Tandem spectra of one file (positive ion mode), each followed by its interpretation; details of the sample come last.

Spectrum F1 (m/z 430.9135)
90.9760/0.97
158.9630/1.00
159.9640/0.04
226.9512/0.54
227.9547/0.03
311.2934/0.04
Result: Likely salt cluster ion: C6H6O12Na7+. Eluted at 12.2 min.

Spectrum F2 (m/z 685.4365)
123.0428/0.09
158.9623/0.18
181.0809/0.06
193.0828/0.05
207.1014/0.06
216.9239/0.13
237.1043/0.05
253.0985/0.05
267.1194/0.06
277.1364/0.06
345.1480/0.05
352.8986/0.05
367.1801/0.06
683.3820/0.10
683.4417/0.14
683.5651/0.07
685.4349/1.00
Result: Ion formula probably C42H63NaO4P+. This ion alone may not settle the call. Eluted at 11.2 min.

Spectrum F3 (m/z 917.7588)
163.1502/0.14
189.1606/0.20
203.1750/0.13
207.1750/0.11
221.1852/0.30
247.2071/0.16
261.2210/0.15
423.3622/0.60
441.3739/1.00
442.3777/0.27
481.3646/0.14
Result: The ion is C60H101O6+. A better scan would help confirm this. Eluted at 7.4 min.

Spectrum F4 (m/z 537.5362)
162.9952/0.04
281.2950/0.15 C18H37N2+
282.2791/1.00 C18H36NO+
283.2831/0.21
284.2881/0.03
299.3064/0.19
300.3076/0.04
535.3202/0.04
537.5334/0.04 C34H69N2O2+ precursor
Result: Likely formula C34H68N2O2 ([M+H]+, ion C34H69N2O2+). A better scan would help confirm this. Eluted at 11.5 min.
Possible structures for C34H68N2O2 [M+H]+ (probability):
- N-[2-(hexadecanoylamino)ethyl]hexadecanamide, CCCCCCCCCCCCCCCC(=O)NCCNC(=O)CCCCCCCCCCCCCCC 0.32
- 2-hexyl-N-[2-(2-hexyldecanoylamino)ethyl]decanamide, CCCCCCCCC(CCCCCC)C(=O)NCCNC(=O)C(CCCCCC)CCCCCCCC 0.05
- not listed 0.63

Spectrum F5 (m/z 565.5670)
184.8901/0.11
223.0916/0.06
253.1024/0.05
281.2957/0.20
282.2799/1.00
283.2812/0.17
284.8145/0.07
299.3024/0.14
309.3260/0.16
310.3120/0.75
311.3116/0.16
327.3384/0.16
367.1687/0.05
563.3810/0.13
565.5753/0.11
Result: Ion formula probably C36H73N2O2+. The call may need more than this one scan. Eluted at 9.8 min.

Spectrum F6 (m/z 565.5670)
184.8896/0.03
209.0792/0.03
270.9710/0.02
281.2956/0.16 C18H37N2+
282.2787/0.88 C18H36NO+
283.2838/0.20
299.3051/0.20 C18H39N2O+
300.3092/0.04
309.3222/0.09
310.2525/0.02
310.3117/1.00
311.3116/0.21
312.3195/0.03
327.3376/0.24 C20H43N2O+
328.3390/0.03
563.3370/0.02
563.3818/0.08
565.5638/0.07 C36H73N2O2+ precursor
Result: Ion formula probably C36H73N2O2+. The call may need more than this one scan. Eluted at 9.9 min.
Possible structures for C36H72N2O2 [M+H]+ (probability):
- N-[2-(hexadecanoylamino)ethyl]octadecanamide, CCCCCCCCCCCCCCCCCC(=O)NCCNC(=O)CCCCCCCCCCCCCCC 0.11
- CCCCCCCCCCCCCCCC(=O)NCCN(CC)C(=O)CCCCCCCCCCCCCCC (in silico) 0.05
- not listed 0.84

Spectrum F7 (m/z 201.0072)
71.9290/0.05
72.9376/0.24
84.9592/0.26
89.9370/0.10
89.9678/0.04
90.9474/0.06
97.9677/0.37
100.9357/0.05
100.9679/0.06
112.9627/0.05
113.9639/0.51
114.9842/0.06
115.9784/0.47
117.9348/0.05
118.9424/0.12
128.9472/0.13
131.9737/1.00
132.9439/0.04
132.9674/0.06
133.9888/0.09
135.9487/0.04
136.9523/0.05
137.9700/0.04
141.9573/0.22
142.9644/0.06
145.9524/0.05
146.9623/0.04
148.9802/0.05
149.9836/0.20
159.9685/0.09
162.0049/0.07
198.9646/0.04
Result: Reads as inorganic or metal-containing ion. Eluted at 12.4 min.

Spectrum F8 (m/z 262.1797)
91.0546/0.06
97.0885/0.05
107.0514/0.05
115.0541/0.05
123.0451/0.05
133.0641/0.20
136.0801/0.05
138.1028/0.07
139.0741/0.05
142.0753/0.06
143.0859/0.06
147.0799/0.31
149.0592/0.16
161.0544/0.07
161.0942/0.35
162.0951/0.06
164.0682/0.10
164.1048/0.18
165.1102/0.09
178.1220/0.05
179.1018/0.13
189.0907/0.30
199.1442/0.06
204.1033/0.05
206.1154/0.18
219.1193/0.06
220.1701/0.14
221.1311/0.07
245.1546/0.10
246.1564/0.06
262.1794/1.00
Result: The ion is C16H24NO2+. A better scan would help confirm this. Eluted at 12.2 min.

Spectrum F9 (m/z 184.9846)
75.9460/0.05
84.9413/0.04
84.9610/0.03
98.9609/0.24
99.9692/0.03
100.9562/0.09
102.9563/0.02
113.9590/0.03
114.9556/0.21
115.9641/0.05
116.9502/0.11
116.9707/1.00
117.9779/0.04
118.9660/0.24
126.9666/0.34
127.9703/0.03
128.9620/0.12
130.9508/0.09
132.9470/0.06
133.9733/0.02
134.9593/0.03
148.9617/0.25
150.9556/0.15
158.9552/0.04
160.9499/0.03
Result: Reads as inorganic or metal-containing ion. Eluted at 12.2 min.

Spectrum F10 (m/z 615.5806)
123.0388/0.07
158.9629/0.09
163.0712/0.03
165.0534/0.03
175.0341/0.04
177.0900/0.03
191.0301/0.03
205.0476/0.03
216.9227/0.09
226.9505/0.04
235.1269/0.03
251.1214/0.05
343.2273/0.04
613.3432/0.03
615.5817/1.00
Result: Reads as inorganic or metal-containing ion. A better scan would help confirm this. Eluted at 11.9 min.

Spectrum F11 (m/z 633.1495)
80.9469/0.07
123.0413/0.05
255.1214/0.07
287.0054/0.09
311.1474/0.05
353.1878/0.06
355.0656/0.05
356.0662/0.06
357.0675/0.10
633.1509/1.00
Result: Reads as siloxane background ion. A better scan would help confirm this. Eluted at 9.1 min.

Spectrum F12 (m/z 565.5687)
80.9466/0.03
184.8906/0.04
209.0793/0.03
281.2945/0.19 C18H37N2+
282.2796/1.00 C18H36NO+
283.2812/0.23
299.3063/0.19
300.3118/0.02
309.3252/0.22 C20H41N2+
310.3101/0.92 C20H40NO+
311.2740/0.03
311.3145/0.21
312.3190/0.04
327.3354/0.24 C20H43N2O+
547.5538/0.02
563.3683/0.04
565.5665/0.07 C36H73N2O2+ precursor
Result: Likely N-[2-(hexadecanoylamino)ethyl]octadecanamide, CCCCCCCCCCCCCCCCCC(=O)NCCNC(=O)CCCCCCCCCCCCCCC or a close isomer (C36H72N2O2, [M+H]+). Class: Fatty Acyls. Eluted at 9.9 min.
Possible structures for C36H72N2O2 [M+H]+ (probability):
- N-[2-(hexadecanoylamino)ethyl]octadecanamide, CCCCCCCCCCCCCCCCCC(=O)NCCNC(=O)CCCCCCCCCCCCCCC 0.73
- not listed 0.27

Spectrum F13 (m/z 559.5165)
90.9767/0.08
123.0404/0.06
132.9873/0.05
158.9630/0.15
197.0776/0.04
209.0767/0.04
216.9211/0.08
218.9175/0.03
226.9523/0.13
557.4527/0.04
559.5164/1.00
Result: Reads as inorganic or metal-containing ion. Eluted at 11.7 min.

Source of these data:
Source: Acinonyx jubatus
Mass spectrometer: maXis
Sample metadata: material: feces; method: C18 positive ESI maXis; time: DAY 60; health: healthy
Data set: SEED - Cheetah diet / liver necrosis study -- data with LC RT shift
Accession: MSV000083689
